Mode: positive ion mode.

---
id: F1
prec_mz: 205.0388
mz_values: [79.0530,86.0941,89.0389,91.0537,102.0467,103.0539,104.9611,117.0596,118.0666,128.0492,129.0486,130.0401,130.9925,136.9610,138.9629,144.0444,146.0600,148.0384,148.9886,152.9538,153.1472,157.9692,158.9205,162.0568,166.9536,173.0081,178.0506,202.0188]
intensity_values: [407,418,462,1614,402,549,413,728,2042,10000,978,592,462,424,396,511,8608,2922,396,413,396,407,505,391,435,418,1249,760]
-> Low-mass fragments fit 128.0492 C9H6N+, 91.0537 C7H7+. Possible markers: 91.0537 (benzyl or tropylium). Formula: undetermined. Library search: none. Elutes at 0.7 min.

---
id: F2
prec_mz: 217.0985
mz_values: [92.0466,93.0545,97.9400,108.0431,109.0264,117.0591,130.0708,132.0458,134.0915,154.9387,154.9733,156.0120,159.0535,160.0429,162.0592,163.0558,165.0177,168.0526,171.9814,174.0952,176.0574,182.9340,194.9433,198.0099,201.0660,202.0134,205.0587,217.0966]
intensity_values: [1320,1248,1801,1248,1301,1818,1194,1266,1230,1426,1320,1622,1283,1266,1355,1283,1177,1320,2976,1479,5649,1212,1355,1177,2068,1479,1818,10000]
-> Best ion formula, uncertain: C12H13N2O2+. A better scan would help confirm this. Some main peaks are unassigned, so the spectrum may be mixed. Elutes at 2.6 min.

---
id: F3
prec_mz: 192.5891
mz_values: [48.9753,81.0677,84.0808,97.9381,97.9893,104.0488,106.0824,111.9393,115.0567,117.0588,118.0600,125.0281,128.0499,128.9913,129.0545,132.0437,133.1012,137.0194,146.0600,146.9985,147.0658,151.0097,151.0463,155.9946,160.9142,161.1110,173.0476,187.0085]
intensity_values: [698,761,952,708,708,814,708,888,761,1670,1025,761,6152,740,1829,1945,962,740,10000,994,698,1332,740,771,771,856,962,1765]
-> Formula: undetermined. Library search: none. Elutes at 2.7 min.

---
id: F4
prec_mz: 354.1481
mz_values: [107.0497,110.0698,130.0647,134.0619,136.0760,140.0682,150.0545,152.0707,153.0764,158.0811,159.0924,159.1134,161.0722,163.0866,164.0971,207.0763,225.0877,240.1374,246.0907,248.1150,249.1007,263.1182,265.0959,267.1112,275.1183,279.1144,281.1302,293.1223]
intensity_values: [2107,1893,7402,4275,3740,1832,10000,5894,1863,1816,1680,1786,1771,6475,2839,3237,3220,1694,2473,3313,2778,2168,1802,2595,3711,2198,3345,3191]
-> Precursor loses C2H5NO2 to 279.1144. Low-mass fragments fit 152.0707 C8H10NO2+, 136.0760 C8H10NO+, 130.0647 C9H8N+, 107.0497 C7H7O+. Possible markers: 136.0760 (tyrosine immonium), 130.0647 (indole methylene). Ranked ion formulas (unconfirmed): C16H24N3O4S+, score 0.22. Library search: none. Elutes at 2.8 min.

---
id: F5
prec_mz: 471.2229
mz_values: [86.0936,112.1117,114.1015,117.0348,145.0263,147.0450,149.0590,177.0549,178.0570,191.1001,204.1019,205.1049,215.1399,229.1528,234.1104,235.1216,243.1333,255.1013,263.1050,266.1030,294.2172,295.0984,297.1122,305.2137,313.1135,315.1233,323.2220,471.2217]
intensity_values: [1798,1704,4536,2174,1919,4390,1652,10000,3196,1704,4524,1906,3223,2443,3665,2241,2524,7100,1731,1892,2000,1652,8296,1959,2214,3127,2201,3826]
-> Low-mass fragments fit 112.1117 C7H14N+. Formula: undetermined. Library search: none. Elutes at 3.4 min.

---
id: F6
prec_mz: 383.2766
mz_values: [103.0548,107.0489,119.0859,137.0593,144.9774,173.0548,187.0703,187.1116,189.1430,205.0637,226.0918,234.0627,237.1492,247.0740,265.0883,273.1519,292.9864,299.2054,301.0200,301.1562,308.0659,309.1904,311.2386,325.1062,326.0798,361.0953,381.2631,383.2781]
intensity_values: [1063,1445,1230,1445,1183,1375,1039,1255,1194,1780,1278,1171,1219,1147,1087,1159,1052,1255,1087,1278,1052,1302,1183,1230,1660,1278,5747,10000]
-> Low-mass fragments fit 173.0548 C6H9N2O4+, 119.0859 C9H11+, 103.0548 C8H7+. Formula: undetermined. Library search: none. Elutes at 4.1 min.

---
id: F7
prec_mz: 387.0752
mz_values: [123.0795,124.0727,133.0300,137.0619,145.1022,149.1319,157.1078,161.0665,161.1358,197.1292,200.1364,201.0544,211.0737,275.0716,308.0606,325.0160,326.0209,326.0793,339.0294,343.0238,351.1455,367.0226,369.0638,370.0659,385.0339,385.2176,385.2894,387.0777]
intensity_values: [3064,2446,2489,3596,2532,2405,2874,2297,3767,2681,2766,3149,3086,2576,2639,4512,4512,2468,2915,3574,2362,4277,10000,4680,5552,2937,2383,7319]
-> Precursor loses H2O to 369.0638. Low-mass fragments fit 157.1078 C6H13N4O+, 149.1319 C11H17+. Formula: undetermined. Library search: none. Elutes at 4.2 min.

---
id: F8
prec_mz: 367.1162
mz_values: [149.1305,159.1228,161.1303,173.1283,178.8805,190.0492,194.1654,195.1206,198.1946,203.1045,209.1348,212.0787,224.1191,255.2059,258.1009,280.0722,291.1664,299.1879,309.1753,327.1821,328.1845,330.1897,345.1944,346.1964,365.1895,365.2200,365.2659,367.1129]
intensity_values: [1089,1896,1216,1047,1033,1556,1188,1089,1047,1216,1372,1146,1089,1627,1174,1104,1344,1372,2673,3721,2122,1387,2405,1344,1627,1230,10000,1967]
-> Composition C19H20NaO6+; not identified further. This ion alone may not settle the call. Some main peaks are unassigned, so the spectrum may be mixed. Elutes at 4.8 min.

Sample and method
Organism or sample type: Mus musculus
Mass spectrometer: maXis
Run details: treatment: drinking water only (control); material: feces; time: day after treatment: d11; treatment stage: Post-treatment; method: C18 reverse phase, positive ESI LC-MS/MS
Accession: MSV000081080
